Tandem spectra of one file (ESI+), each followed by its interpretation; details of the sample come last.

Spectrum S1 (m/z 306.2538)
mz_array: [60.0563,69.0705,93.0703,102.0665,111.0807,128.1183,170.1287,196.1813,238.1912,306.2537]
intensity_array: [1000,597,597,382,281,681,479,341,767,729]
Small ions: 170.1287 C8H16N3O+, 128.1183 C6H14N3+, 111.0807 C7H11O+, 102.0665 C3H8N3O+, 93.0703 C7H9+, 69.0705 C5H9+. No confident formula. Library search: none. tR 5.2 min.

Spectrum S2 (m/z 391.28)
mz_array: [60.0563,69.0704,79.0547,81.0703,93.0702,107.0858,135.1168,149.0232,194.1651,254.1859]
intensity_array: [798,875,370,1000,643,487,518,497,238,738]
Small ions: 107.0858 C8H11+, 93.0702 C7H9+, 81.0703 C6H9+, 79.0547 C6H7+, 69.0704 C5H9+. No confident formula. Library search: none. tR 5.1 min.

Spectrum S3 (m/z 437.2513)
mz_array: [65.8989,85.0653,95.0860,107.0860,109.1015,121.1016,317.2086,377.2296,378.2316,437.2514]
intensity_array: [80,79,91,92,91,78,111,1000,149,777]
Small ions: 109.1015 C8H13+, 107.0860 C8H11+, 95.0860 C7H11+, 85.0653 C5H9O+. No confident formula. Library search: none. tR 5.2 min.

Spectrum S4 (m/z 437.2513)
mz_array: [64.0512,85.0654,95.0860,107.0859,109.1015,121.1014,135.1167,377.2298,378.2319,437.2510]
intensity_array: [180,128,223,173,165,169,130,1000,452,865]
Small ions: 109.1015 C8H13+, 107.0859 C8H11+, 95.0860 C7H11+, 85.0654 C5H9O+. No confident formula. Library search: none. tR 5.2 min.

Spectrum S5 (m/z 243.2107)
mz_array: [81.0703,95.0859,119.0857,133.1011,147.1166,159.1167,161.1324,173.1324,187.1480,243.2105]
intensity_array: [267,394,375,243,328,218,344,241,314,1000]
Small ions: 173.1324 C13H17+, 119.0857 C9H11+, 95.0859 C7H11+, 81.0703 C6H9+. No confident formula. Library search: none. tR 5.2 min.

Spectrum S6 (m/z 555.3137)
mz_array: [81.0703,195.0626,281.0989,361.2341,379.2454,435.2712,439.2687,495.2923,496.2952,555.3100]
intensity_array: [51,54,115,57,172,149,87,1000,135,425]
Small ions: 81.0703 C6H9+. No confident formula. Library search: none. tR 5.2 min.

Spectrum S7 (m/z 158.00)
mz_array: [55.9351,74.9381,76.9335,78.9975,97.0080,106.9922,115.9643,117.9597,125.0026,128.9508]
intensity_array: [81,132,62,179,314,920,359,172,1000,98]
Reads as inorganic or metal-containing ion. This scan alone may not settle the call. Estimated probability 0.78. tR 5.2 min.

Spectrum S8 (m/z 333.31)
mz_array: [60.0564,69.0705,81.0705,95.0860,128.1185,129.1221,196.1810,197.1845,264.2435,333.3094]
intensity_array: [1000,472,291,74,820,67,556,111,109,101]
Likely formula C21H37N3 ([M+H]+, ion C21H38N3+). The selected precursor is its M+1 isotope peak. Estimated probability 0.77. tR 5.2 min.

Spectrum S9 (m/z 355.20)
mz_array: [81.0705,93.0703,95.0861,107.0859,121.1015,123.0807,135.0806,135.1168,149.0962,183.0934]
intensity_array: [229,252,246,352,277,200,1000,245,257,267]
Small ions: 149.0962 C10H13O+, 135.0806 C9H11O+, 123.0807 C8H11O+, 107.0859 C8H11+, 95.0861 C7H11+, 93.0703 C7H9+, 81.0705 C6H9+. No confident formula. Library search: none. tR 5.2 min.

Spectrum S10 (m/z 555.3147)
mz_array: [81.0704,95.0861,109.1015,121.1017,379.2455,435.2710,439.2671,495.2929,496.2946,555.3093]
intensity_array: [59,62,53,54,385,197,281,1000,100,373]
Small ions: 109.1015 C8H13+, 95.0861 C7H11+, 81.0704 C6H9+. No confident formula. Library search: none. tR 5.2 min.

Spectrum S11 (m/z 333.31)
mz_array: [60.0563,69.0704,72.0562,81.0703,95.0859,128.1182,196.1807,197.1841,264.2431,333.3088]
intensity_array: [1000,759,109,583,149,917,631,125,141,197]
Likely formula C21H37N3 ([M+H]+, ion C21H38N3+). The selected precursor is its M+1 isotope peak. Estimated probability 0.77. tR 5.2 min.

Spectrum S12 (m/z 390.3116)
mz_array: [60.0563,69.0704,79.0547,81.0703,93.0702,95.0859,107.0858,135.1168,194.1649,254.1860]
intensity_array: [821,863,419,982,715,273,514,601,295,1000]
Small ions: 107.0858 C8H11+, 95.0859 C7H11+, 93.0702 C7H9+, 81.0703 C6H9+, 79.0547 C6H7+, 69.0704 C5H9+. No confident formula. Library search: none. tR 5.1 min.

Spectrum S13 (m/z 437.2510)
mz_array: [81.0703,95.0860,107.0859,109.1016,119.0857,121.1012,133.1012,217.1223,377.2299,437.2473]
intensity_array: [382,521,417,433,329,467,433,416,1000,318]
Small ions: 119.0857 C9H11+, 109.1016 C8H13+, 107.0859 C8H11+, 95.0860 C7H11+, 81.0703 C6H9+. No confident formula. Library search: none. tR 5.2 min.

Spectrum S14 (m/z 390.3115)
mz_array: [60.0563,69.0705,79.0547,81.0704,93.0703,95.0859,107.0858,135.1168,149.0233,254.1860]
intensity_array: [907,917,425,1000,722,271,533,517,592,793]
Small ions: 107.0858 C8H11+, 95.0859 C7H11+, 93.0703 C7H9+, 81.0704 C6H9+, 79.0547 C6H7+, 69.0705 C5H9+. No confident formula. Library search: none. tR 5.2 min.

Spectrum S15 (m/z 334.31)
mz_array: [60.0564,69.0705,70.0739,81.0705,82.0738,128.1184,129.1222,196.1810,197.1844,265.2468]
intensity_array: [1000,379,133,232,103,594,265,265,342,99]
Small ions: 128.1184 C6H14N3+, 81.0705 C6H9+, 69.0705 C5H9+. No confident formula. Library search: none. tR 5.2 min.

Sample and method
Sample origin: Euphorbiaceae
Instrument: Q-Exactive Plus
Study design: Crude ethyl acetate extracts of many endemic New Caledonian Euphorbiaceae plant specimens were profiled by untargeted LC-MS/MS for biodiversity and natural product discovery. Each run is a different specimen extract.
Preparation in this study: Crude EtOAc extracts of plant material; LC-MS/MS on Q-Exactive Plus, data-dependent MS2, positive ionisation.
Setting: New Caledonia
Extract: ethyl acetate
Material: plant crude extract
Method: Q-Exactive Plus, ddMS2, positive mode
Title: New Caledonian Euphorbiaceae part2
Repository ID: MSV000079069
